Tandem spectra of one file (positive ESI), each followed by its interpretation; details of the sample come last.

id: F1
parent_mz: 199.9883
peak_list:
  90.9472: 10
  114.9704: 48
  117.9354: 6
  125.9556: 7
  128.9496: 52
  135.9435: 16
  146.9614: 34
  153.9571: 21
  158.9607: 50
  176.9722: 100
Likely inorganic or metal-containing ion. Retention time: 12.9 min.

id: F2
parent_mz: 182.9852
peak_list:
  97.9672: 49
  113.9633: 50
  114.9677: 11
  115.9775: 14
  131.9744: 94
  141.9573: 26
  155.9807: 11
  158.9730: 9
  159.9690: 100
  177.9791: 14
Likely inorganic or metal-containing ion. Retention time: 12.9 min.

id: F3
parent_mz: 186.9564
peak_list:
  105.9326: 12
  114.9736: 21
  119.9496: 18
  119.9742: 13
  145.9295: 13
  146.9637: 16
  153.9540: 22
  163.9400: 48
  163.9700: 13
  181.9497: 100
Likely inorganic or metal-containing ion. Retention time: 12.9 min.

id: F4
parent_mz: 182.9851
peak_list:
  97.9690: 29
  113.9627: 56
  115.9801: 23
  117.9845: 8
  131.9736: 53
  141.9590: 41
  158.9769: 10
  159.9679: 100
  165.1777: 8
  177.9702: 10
Likely inorganic or metal-containing ion. Retention time: 12.9 min.

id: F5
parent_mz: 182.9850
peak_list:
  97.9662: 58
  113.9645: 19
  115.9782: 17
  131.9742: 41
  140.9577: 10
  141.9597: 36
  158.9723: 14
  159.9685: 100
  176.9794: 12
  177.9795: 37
Likely inorganic or metal-containing ion. Retention time: 12.9 min.

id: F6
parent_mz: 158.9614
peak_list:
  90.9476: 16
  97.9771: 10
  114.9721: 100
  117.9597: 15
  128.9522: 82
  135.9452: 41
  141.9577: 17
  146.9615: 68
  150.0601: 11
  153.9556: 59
Likely inorganic or metal-containing ion. Retention time: 12.9 min.

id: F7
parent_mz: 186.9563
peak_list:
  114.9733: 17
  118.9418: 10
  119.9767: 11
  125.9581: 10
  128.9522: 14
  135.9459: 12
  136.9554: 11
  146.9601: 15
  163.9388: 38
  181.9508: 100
Likely inorganic or metal-containing ion. Retention time: 12.9 min.

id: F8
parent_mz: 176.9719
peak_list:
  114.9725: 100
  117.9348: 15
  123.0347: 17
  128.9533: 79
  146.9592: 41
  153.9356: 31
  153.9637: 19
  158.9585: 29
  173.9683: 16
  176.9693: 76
Likely inorganic or metal-containing ion. Retention time: 12.9 min.

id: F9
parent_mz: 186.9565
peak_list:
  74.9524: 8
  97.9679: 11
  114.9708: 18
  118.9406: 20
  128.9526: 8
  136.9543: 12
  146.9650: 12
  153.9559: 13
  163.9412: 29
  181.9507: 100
Likely inorganic or metal-containing ion. Retention time: 12.9 min.

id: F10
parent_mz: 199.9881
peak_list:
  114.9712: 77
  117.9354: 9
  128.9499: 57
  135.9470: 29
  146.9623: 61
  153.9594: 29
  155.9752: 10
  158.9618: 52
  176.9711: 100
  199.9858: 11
Likely inorganic or metal-containing ion. Retention time: 12.9 min.

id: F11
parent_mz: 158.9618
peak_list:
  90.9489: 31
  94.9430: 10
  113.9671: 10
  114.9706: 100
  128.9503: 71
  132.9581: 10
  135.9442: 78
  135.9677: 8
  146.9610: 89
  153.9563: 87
Likely inorganic or metal-containing ion. Retention time: 12.9 min.

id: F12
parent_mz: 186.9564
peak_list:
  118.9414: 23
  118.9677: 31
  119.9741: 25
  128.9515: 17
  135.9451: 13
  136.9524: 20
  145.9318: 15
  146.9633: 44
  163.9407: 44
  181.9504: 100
Likely inorganic or metal-containing ion. Retention time: 12.9 min.

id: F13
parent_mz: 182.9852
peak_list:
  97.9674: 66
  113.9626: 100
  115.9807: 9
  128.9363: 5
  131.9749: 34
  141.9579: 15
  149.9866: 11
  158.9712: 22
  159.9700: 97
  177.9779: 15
Likely inorganic or metal-containing ion. Retention time: 12.9 min.

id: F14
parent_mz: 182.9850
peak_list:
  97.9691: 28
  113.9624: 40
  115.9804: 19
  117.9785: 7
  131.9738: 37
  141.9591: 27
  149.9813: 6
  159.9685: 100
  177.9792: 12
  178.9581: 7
Likely inorganic or metal-containing ion. Retention time: 12.9 min.

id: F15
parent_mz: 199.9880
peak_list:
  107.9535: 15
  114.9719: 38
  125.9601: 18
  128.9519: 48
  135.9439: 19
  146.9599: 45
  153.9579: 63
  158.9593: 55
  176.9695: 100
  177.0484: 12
Likely inorganic or metal-containing ion. This scan alone may not settle the call. Retention time: 12.9 min.

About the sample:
Source: Homo sapiens
Acquired on: maXis
Material: feces (swab extract)
Extract: 90% ethanol
Dataset: AMG 500 09202016
Repository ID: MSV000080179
